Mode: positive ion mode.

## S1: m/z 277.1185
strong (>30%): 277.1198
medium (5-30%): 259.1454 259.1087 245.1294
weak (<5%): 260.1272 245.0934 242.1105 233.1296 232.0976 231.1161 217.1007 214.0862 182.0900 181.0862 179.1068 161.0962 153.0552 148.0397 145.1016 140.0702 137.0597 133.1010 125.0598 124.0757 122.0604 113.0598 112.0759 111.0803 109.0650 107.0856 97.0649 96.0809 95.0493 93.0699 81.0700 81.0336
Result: Ion C14H17N2O4+, likely [M+H]+ of C14H16N2O4; structure open. Elutes at 167 s.
Peak formulas, by exact mass: m/z 277.1198 C14H17N2O4+ precursor; m/z 259.1087 C14H15N2O3+ loss of H2O; m/z 233.1296 C13H17N2O2+ loss of CO2; m/z 232.0976 C13H14NO3+ loss of CH3NO; m/z 214.0862 C13H12NO2+ loss of CH5NO2; m/z 181.0862 C10H13O3+ loss of C4H4N2O; m/z 179.1068 C11H15O2+ loss of C3H2N2O2; m/z 161.0962 C11H13O+; m/z 153.0552 C8H9O3+; m/z 148.0397 C8H6NO2+; m/z 145.1016 C11H13+; m/z 140.0702 C7H10NO2+; m/z 137.0597 C8H9O2+; m/z 133.1010 C10H13+; m/z 125.0598 C7H9O2+; m/z 124.0757 C7H10NO+; m/z 122.0604 C7H8NO+; m/z 113.0598 C6H9O2+; m/z 112.0759 C6H10NO+; m/z 111.0803 C7H11O+; m/z 109.0650 C7H9O+; m/z 107.0856 C8H11+; m/z 97.0649 C6H9O+; m/z 96.0809 C6H10N+; m/z 95.0493 C6H7O+; m/z 93.0699 C7H9+; m/z 81.0700 C6H9+; m/z 81.0336 C5H5O+

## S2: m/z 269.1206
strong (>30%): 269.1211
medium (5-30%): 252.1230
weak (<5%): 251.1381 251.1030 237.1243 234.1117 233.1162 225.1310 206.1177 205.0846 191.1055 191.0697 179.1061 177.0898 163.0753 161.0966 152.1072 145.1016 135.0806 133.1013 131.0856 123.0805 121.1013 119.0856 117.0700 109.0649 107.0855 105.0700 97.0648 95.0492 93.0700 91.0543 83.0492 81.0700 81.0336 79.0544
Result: Precursor loses CO2 to 225.1310. Fragments with one fitting formula: 145.1016 C11H13+, 135.0806 C9H11O+, 133.1013 C10H13+, 131.0856 C10H11+, 123.0805 C8H11O+, 121.1013 C9H13+, 119.0856 C9H11+, 117.0700 C9H9+, 109.0649 C7H9O+, 107.0855 C8H11+, 105.0700 C8H9+, 97.0648 C6H9O+, 95.0492 C6H7O+, 93.0700 C7H9+, 91.0543 C7H7+, 83.0492 C5H7O+, 81.0700 C6H9+, 81.0336 C5H5O+, 79.0544 C6H7+. Often a marker: 91.0543 (benzyl or tropylium); isomers are possible. Elutes at 178 s.

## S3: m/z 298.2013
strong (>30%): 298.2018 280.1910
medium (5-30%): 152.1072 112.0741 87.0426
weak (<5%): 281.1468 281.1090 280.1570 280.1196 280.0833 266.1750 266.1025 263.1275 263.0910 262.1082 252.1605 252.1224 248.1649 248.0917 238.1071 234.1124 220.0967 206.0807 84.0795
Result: Ion C16H28NO4+, likely [M+H]+ of C16H27NO4; structure open. Elutes at 197 s.
Peak formulas, by exact mass: m/z 298.2018 C16H28NO4+ precursor; m/z 280.1910 C16H26NO3+ loss of H2O; m/z 248.1649 C15H22NO2+ loss of CH6O2; m/z 152.1072 C9H14NO+

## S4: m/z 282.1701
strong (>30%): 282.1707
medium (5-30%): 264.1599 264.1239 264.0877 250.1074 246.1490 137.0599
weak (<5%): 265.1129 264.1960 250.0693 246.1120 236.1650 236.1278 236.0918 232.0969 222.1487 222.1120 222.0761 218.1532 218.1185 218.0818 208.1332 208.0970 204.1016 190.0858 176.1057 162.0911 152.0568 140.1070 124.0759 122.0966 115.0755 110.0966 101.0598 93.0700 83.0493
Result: Tentative composition C15H24NO4+. Elutes at 206 s.
Peak formulas, by exact mass: m/z 282.1707 C15H24NO4+ precursor; m/z 264.1599 C15H22NO3+ loss of H2O; m/z 246.1490 C15H20NO2+ loss of 2 H2O; m/z 236.1650 C14H22NO2+ loss of CH2O2; m/z 236.1278 C13H18NO3+ loss of C2H6O; m/z 222.1487 C13H20NO2+ loss of C2H4O2; m/z 222.1120 C12H16NO3+ loss of C3H8O; m/z 218.1532 C14H20NO+ loss of CH2O2 + H2O; m/z 218.1185 C13H16NO2+ loss of C2H8O2; m/z 208.1332 C12H18NO2+ loss of C3H6O2; m/z 208.0970 C11H14NO3+ loss of C4H10O; m/z 204.1016 C12H14NO2+ loss of C3H10O2; m/z 162.0911 C10H12NO+; m/z 140.1070 C8H14NO+; m/z 137.0599 C8H9O2+; m/z 124.0759 C7H10NO+; m/z 122.0966 C8H12N+; m/z 115.0755 C6H11O2+; m/z 110.0966 C7H12N+; m/z 101.0598 C5H9O2+; m/z 93.0700 C7H9+; m/z 83.0493 C5H7O+

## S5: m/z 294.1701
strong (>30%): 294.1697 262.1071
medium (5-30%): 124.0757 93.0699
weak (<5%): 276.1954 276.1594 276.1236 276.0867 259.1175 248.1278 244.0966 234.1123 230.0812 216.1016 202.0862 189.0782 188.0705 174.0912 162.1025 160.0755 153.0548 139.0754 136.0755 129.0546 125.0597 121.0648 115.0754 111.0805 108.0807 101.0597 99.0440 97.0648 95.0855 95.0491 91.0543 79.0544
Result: Tentative composition C16H24NO4+. A better scan would help confirm this. Elutes at 222 s.

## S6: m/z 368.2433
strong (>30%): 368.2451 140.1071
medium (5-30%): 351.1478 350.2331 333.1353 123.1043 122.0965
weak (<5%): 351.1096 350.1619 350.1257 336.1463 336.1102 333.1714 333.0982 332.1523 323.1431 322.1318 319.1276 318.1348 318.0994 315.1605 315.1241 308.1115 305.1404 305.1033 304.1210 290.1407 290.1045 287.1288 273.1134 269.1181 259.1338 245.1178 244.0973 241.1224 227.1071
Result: Ion C20H34NO5+, likely [M+H]+ of C20H33NO5; structure open. Elutes at 255 s.
Peak formulas, by exact mass: m/z 368.2451 C20H34NO5+ precursor; m/z 350.2331 C20H32NO4+ loss of H2O; m/z 140.1071 C8H14NO+; m/z 122.0965 C8H12N+

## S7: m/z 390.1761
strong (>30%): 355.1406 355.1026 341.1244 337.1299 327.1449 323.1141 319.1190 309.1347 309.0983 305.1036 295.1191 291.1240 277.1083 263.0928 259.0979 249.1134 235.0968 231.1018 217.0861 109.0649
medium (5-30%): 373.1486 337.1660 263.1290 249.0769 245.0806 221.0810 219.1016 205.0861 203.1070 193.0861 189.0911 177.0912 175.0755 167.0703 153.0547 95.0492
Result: Ion C17H28NO9+, likely [M+NH4]+ of C17H24O9; structure open. Elutes at 272 s.

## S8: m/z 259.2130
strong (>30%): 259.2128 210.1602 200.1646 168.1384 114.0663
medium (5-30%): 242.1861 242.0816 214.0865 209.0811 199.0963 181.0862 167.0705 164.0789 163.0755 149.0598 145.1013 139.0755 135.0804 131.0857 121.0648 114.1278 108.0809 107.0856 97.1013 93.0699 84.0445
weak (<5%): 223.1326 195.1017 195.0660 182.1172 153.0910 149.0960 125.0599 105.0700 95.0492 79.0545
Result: Ion C12H27N4O2+, likely [M+H]+ of C12H26N4O2; structure open. Elutes at 307 s.
Peak formulas, by exact mass: m/z 259.2128 C12H27N4O2+ precursor; m/z 242.1861 C12H24N3O2+ loss of NH3; m/z 210.1602 C11H20N3O+ loss of CH7NO; m/z 200.1646 C11H22NO2+ loss of CH5N3; m/z 168.1384 C10H18NO+ loss of C2H9N3O; m/z 139.0755 C8H11O2+; m/z 135.0804 C9H11O+; m/z 131.0857 C10H11+; m/z 125.0599 C7H9O2+; m/z 121.0648 C8H9O+; m/z 114.1278 C7H16N+; m/z 114.0663 C4H8N3O+; m/z 108.0809 C7H10N+; m/z 107.0856 C8H11+; m/z 97.1013 C7H13+; m/z 93.0699 C7H9+; m/z 84.0445 C4H6NO+

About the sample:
Acquired on: Q Exactive
Study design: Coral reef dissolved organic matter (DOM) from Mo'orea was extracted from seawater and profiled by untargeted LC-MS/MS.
Run type: standard
Method: Q Exactive LC-MS/MS, PPL extract
Project: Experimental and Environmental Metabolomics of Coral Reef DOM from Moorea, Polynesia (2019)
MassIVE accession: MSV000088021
